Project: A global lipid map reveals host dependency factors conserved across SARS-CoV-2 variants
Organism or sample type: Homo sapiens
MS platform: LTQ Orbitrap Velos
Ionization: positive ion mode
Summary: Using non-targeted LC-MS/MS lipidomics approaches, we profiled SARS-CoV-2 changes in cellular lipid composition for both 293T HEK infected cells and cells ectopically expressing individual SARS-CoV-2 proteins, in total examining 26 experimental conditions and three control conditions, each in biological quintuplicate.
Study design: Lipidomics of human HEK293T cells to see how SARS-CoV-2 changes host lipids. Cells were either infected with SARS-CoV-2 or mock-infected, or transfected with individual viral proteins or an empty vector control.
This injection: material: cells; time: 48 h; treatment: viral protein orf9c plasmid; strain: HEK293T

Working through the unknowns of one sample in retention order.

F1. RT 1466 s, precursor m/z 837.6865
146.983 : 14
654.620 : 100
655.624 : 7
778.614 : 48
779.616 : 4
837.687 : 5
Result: Likely the lipid SM 42:1;O2 (C47H95N2O6P, [M+Na]+).
Peak formulas, by exact mass: 146.983: C2H5NaO4P+; 778.614: C44H86NNaO6P+ (C3H9N lost); 837.687: C47H95N2NaO6P+ precursor

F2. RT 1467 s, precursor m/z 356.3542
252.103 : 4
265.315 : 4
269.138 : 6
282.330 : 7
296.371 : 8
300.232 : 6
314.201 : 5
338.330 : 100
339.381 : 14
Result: The ion is C22H46NO2+. Much of the strong signal is not assigned to this ion.

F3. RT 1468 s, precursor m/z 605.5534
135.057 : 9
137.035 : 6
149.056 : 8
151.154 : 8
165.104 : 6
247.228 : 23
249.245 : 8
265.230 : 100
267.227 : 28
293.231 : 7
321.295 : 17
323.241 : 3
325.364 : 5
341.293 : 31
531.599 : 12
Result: The ion is C39H73O4+. A better scan would help confirm this. Much of the strong signal is not assigned to this ion.

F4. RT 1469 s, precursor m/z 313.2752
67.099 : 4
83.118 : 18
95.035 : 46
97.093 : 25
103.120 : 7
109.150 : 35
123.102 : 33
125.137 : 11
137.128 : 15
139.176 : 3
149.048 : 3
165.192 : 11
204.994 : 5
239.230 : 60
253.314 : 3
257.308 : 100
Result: The ion is C19H37O3+. A better scan would help confirm this. Much of the strong signal is not assigned to this ion.

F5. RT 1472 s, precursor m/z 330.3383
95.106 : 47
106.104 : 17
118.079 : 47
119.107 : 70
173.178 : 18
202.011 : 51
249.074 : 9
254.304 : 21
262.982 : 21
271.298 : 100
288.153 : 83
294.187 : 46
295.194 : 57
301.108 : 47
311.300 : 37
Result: Tentative composition C20H44NO2+.

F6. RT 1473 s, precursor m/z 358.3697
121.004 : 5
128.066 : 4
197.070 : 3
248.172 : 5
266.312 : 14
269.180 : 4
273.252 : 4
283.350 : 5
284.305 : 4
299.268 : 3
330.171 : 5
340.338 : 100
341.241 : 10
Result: Tentative composition C22H48NO2+.

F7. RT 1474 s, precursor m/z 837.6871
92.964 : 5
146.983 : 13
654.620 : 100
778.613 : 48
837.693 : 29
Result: Likely the lipid SM 42:1;O2 (C47H95N2O6P, [M+Na]+).
Peak formulas, by exact mass: 146.983: C2H5NaO4P+; 778.613: C44H86NNaO6P+ (C3H9N lost); 837.693: C47H95N2NaO6P+ precursor

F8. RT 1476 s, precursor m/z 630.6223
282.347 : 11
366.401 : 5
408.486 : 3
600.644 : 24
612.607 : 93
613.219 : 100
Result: Tentative composition C42H80NO2+. A better scan would help confirm this. Much of the strong signal is not assigned to this ion.

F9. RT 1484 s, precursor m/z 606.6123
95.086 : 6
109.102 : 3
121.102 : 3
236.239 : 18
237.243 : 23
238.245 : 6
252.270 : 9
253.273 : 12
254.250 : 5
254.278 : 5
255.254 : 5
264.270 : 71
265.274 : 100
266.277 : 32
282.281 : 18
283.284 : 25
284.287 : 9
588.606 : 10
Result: Tentative composition C40H78NO2+. The selected precursor is its M+2 isotope peak.

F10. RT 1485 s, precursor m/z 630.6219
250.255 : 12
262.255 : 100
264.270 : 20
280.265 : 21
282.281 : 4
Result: A weak lead: Cer 42:2;O2, C42H81NO3, [M+H-H2O]+.
Peak formulas, by exact mass: 250.255: C17H32N+; 262.255: C18H32N+; 264.270: C18H34N+; 280.265: C18H34NO+; 282.281: C18H36NO+

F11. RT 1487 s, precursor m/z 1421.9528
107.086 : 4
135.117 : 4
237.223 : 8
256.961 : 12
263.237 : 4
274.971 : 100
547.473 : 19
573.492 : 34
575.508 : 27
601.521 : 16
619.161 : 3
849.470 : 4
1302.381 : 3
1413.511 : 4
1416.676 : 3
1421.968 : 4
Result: A weak lead: CL 68:5, C77H140O17P2, [M+Na]+. Another ion of the same compound would help confirm this.
Peak formulas, by exact mass: 107.086: C8H11+; 135.117: C10H15+; 237.223: C16H29O+; 256.961: C3H8NaO8P2+; 274.971: C3H10NaO9P2+; 1421.968: C77H140NaO17P2+ precursor

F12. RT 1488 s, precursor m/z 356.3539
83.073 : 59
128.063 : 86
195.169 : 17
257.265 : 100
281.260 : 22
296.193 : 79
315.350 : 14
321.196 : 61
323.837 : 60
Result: Tentative composition C22H46NO2+. Much of the strong signal is not assigned to this ion.

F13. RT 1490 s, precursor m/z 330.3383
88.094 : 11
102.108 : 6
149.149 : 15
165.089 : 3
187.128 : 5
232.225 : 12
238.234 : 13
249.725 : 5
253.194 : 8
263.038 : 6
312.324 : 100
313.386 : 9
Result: Tentative composition C20H44NO2+.

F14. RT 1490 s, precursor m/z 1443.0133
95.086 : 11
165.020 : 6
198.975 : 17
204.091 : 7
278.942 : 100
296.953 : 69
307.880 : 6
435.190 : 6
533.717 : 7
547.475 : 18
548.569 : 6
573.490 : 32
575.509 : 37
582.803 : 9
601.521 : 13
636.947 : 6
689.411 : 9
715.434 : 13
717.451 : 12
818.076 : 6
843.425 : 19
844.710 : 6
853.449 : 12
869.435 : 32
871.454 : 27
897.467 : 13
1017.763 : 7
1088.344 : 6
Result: Tentative composition C79H146NO17P2+. Much of the strong signal is not assigned to this ion.

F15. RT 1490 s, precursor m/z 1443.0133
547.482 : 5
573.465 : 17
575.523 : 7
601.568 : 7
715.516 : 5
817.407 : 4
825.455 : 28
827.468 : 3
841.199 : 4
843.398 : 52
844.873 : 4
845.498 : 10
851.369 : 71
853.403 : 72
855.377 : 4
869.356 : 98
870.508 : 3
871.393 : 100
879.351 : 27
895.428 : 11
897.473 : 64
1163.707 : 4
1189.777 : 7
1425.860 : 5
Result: Tentative composition C79H146NO17P2+. Much of the strong signal is not assigned to this ion.
